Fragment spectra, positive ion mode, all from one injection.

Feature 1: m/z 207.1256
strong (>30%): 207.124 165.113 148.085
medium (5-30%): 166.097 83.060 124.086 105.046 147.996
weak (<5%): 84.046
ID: Ion C10H15N4O+, likely [M+H]+ of C10H14N4O; structure open. Eluted at 8.3 min.
Peaks:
  207.124: C10H15N4O+ precursor
  166.097: C8H12N3O+
  165.113: C8H13N4+
  124.086: C6H10N3+
  83.060: C4H7N2+

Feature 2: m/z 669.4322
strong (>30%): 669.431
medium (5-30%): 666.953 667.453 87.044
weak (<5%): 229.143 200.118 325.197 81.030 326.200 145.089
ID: By mass alone: 87.044 C4H7O2+. Eluted at 8.3 min.

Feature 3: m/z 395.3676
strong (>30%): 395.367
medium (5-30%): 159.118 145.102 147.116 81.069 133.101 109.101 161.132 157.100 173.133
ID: Ion formula probably C29H47+. Class: Steroids and steroid derivatives. Eluted at 8.3 min.
Ranked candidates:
  Ikshusterol, CCC(CCC(C)C1CCC2C3C(O)C=C4CC(O)CCC4(C)C3CCC12C)C(C)C as [M+H-2H2O]+ (19%)
  Stigmast-4-ene-3,6-diol, CCC(CCC(C)C1CCC2C3CC(O)C4=CC(O)CCC4(C)C3CCC12C)C(C)C as [M+H-2H2O]+ (4%)
  CCC(CCC(C)C1CCC2C3C=CC4=CC=CCC4(C)C3CCC12C)C(C)C as [M+H]+ (4%)
  none of these (73%)
Peaks:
  395.367: C29H47+ precursor
  161.132: C12H17+
  157.100: C12H13+
  147.116: C11H15+
  145.102: C11H13+
  133.101: C10H13+
  109.101: C8H13+
  81.069: C6H9+

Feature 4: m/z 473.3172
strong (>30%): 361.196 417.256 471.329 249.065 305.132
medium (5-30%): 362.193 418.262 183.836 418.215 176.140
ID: Mass differences fit C4H8 to 417.256. Eluted at 8.3 min.

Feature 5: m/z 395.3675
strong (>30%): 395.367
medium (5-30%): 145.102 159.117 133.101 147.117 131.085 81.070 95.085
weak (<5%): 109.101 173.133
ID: Ion formula probably C29H47+. Class: Steroids and steroid derivatives. Eluted at 8.3 min.
Ranked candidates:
  Ikshusterol, CCC(CCC(C)C1CCC2C3C(O)C=C4CC(O)CCC4(C)C3CCC12C)C(C)C as [M+H-2H2O]+ (19%)
  Stigmast-4-ene-3,6-diol, CCC(CCC(C)C1CCC2C3CC(O)C4=CC(O)CCC4(C)C3CCC12C)C(C)C as [M+H-2H2O]+ (4%)
  CCC(CCC(C)C1CCC2C3C=CC4=CC=CCC4(C)C3CCC12C)C(C)C as [M+H]+ (4%)
  none of these (73%)
Peaks:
  395.367: C29H47+ precursor
  173.133: C13H17+
  159.117: C12H15+
  147.117: C11H15+
  133.101: C10H13+
  131.085: C10H11+
  109.101: C8H13+
  95.085: C7H11+
  81.070: C6H9+

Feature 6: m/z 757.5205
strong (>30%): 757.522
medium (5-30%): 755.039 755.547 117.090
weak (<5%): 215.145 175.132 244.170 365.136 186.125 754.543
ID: Ion formula probably C41H75NO9P+. What was isolated is the M+1 isotope of that ion. Eluted at 8.3 min.

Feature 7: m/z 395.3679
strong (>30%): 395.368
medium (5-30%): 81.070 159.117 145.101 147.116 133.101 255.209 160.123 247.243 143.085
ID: Ion formula probably C29H47+. Class: Steroids and steroid derivatives. Eluted at 8.4 min.
Ranked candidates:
  Ikshusterol, CCC(CCC(C)C1CCC2C3C(O)C=C4CC(O)CCC4(C)C3CCC12C)C(C)C as [M+H-2H2O]+ (19%)
  Stigmast-4-ene-3,6-diol, CCC(CCC(C)C1CCC2C3CC(O)C4=CC(O)CCC4(C)C3CCC12C)C(C)C as [M+H-2H2O]+ (4%)
  CCC(CCC(C)C1CCC2C3C=CC4=CC=CCC4(C)C3CCC12C)C(C)C as [M+H]+ (4%)
  none of these (73%)
Peaks:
  395.368: C29H47+ precursor
  255.209: C19H27+
  247.243: C18H31+
  159.117: C12H15+
  147.116: C11H15+
  145.101: C11H13+
  143.085: C11H11+
  133.101: C10H13+
  81.070: C6H9+

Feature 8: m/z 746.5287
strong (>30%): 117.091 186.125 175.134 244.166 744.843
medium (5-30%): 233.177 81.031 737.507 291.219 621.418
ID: By mass alone: 117.091 C6H13O2+. Eluted at 8.4 min.

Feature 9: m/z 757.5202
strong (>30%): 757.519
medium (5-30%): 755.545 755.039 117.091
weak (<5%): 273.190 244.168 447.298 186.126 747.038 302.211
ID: By mass alone: 117.091 C6H13O2+. Eluted at 8.4 min.

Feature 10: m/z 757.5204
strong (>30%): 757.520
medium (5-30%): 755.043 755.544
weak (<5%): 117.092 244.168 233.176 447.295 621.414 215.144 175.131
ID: Ion formula probably C41H75NO9P+. What was isolated is the M+1 isotope of that ion. Eluted at 8.4 min.

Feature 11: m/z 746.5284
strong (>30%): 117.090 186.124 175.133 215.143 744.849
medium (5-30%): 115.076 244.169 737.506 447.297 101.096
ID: By mass alone: 101.096 C6H13O+. Eluted at 8.4 min.

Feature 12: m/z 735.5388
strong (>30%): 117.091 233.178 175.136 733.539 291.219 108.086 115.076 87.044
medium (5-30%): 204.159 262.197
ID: By mass alone: 117.091 C6H13O2+, 87.044 C4H7O2+. Eluted at 8.4 min.

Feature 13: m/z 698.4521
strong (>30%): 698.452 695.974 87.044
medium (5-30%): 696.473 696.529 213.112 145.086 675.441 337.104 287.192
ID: By mass alone: 145.086 C7H13O3+, 87.044 C4H7O2+. Eluted at 8.4 min.

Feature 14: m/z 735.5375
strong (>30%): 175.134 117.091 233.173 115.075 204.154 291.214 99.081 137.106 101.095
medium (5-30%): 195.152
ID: By mass alone: 117.091 C6H13O2+, 115.075 C6H11O2+. Eluted at 8.4 min.

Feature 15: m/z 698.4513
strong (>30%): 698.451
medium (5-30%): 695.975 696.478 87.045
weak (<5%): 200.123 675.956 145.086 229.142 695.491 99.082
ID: By mass alone: 145.086 C7H13O3+, 87.045 C4H7O2+. Eluted at 8.4 min.

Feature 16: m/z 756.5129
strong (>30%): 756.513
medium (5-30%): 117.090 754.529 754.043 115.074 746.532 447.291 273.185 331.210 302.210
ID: Ion formula probably C41H75NO9P+. This scan alone may not settle the call. Eluted at 8.4 min.

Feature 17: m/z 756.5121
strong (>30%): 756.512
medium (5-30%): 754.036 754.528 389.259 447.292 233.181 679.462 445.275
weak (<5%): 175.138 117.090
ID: Ion formula probably C41H75NO9P+. This scan alone may not settle the call. Eluted at 8.5 min.

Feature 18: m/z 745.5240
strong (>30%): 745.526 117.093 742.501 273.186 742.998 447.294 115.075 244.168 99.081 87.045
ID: By mass alone: 99.081 C6H11O+, 87.045 C4H7O2+. Eluted at 8.5 min.

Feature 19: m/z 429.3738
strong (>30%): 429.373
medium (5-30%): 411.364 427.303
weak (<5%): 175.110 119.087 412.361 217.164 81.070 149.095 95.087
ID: Ion formula probably C29H49O2+. Eluted at 8.5 min.

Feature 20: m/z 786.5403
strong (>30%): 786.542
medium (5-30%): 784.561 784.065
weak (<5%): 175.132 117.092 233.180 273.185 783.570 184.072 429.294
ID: Ion formula probably C46H77NO7P+. This scan alone may not settle the call. Eluted at 8.5 min.

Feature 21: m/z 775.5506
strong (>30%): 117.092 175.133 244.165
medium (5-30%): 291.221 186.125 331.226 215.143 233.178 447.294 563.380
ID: By mass alone: 117.092 C6H13O2+. Eluted at 8.5 min.

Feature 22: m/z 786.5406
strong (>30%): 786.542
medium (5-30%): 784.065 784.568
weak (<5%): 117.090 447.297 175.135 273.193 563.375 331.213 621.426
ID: Ion formula probably C46H77NO7P+. This scan alone may not settle the call. Eluted at 8.5 min.

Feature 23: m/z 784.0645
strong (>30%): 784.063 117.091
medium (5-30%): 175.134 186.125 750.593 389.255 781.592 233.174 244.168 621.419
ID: By mass alone: 117.091 C6H13O2+. Eluted at 8.5 min.

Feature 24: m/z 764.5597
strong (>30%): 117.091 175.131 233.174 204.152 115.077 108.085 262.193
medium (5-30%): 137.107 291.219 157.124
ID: Ion formula probably C44H79NO7P+. This scan alone may not settle the call. Eluted at 8.5 min.

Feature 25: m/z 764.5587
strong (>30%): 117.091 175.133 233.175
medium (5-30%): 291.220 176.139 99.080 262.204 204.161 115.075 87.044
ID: A weak lead: PC O-36:6, C44H78NO7P, [M+H]+. This scan alone may not settle the call. Eluted at 8.5 min.
Peaks:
  291.220: C18H29NO2+•
  233.175: C12H25O4+
  175.133: C9H19O3+
  117.091: C6H13O2+
  115.075: C6H11O2+
  99.080: C6H11O+
  87.044: C4H7O2+

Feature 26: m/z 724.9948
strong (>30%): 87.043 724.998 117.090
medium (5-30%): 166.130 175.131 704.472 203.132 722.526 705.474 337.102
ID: By mass alone: 87.043 C4H7O2+. Eluted at 8.6 min.

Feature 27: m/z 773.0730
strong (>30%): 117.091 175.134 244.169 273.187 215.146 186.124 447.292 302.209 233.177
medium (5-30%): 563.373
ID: Unassigned. Eluted at 8.6 min.

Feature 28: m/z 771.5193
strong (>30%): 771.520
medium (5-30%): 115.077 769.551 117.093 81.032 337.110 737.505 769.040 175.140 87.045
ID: By mass alone: 87.045 C4H7O2+. Eluted at 8.6 min.

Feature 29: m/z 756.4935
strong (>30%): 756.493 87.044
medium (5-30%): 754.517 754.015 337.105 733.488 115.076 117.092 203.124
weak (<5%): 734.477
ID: Ion formula probably C40H70NO12+. This scan alone may not settle the call. Eluted at 8.7 min.

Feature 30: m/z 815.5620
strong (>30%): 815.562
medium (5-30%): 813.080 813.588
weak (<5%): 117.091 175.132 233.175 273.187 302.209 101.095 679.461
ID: By mass alone: 117.091 C6H13O2+. Eluted at 8.7 min.

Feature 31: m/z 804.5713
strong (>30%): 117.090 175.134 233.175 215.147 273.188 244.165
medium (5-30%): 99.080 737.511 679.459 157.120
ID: Unknown. Eluted at 8.7 min.

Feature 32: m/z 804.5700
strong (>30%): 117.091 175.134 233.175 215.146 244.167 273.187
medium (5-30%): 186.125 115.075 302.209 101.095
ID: By mass alone: 117.091 C6H13O2+. Eluted at 8.7 min.

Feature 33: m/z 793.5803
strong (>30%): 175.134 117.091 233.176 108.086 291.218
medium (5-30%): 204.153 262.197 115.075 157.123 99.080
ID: By mass alone: 157.123 C9H17O2+, 117.091 C6H13O2+, 115.075 C6H11O2+. Eluted at 8.7 min.

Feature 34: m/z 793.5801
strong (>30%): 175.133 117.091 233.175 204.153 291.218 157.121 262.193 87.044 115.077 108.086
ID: By mass alone: 117.091 C6H13O2+, 87.044 C4H7O2+. Eluted at 8.8 min.

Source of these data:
Species: Homo sapiens
Acquired on: maXis
Preparation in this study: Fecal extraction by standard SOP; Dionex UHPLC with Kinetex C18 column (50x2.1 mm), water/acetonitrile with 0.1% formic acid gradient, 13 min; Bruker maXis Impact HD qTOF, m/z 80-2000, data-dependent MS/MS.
Material: feces
Project: Danone fermentation study
